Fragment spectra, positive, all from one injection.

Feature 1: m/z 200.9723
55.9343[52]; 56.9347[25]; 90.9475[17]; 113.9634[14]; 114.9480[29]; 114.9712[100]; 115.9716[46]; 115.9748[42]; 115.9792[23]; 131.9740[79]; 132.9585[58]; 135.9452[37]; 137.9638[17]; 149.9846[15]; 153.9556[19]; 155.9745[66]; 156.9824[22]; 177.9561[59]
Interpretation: Likely inorganic or metal-containing ion. Observed at 3.3 min.

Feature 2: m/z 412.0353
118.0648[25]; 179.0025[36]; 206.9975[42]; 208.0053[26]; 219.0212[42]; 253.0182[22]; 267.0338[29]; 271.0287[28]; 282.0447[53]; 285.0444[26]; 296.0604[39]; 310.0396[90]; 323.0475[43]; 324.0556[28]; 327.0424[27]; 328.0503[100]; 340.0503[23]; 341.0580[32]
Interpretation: Likely iron adduct ion: FeC18H16N2O6+. A better scan would help confirm this. Observed at 3.3 min.

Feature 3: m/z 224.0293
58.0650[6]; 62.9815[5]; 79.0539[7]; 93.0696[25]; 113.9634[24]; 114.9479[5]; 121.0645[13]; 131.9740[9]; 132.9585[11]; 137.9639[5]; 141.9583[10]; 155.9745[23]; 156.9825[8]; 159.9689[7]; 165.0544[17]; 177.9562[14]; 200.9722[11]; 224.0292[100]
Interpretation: No confident formula. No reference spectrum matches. Observed at 3.3 min.

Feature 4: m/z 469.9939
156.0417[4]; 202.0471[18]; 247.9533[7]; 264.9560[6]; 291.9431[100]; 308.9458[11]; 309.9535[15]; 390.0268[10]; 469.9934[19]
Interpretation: Candidate ion formulas, none certain: C11H14NNaO16P+, score 0.24. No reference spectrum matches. Observed at 3.3 min.

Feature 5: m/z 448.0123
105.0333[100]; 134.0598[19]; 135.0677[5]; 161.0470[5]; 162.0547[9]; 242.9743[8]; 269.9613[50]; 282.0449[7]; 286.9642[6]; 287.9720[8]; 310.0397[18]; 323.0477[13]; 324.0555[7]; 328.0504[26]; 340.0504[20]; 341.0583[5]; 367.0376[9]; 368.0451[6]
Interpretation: Likely metal adduct ion. Observed at 3.4 min.

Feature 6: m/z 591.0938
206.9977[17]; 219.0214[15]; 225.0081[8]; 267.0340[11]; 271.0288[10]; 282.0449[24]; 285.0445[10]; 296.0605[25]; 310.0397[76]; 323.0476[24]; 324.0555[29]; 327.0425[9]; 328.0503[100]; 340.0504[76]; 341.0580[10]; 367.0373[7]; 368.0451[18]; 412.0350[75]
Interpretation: Candidate ion formulas, none certain: C21H23N2O18+, score 0.24. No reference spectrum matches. Observed at 3.4 min.

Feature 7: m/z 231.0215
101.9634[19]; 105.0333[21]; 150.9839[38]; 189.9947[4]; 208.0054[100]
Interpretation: Likely iron adduct ion: FeC10H11N2O+. Observed at 3.4 min.

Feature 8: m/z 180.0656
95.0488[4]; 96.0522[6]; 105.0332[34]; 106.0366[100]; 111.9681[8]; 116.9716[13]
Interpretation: Composition C9H10NO3+; not identified further. Much of the strong signal is not assigned to this ion. Observed at 3.4 min.

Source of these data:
MS platform: Orbitrap Fusion Lumos
Sample metadata: method: positive mode, MS2, Orbitrap Fusion Lumos; run type: pooled QC
Study: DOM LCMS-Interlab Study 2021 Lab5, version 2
